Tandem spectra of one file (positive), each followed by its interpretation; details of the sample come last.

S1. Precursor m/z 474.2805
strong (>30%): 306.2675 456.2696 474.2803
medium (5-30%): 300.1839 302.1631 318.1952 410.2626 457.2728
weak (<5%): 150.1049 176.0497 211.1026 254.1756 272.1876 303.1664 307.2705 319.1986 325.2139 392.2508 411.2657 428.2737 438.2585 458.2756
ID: Precursor loses H2O to 456.2696. Ranked ion formulas (unconfirmed): C26H40N3O3S+ (score 0.20, explains 79%). Elutes at 4.6 min.

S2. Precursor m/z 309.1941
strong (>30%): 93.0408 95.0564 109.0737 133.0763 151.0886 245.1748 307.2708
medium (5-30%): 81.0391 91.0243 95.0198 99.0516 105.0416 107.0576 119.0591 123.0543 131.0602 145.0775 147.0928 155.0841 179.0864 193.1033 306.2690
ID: Fragments with one fitting formula: 133.0763 C8H9N2+, 131.0602 C8H7N2+. Elutes at 4.6 min.

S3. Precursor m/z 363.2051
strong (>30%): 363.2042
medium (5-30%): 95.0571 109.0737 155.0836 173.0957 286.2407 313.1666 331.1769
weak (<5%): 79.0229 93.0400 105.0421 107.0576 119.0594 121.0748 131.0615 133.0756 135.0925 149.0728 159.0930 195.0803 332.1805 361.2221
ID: Precursor loses CH4O to 331.1769. Fragments with one fitting formula: 133.0756 C8H9N2+. Elutes at 4.7 min.

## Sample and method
Species: Clitopilus prunulus
Instrument: impact HD
Setting: wild collected, mushroom festival, rural
Material: mushroom fruiting body tissue
Extract: methanol
Title: Mount Pisgah Mushrooms 2019 Samples
MassIVE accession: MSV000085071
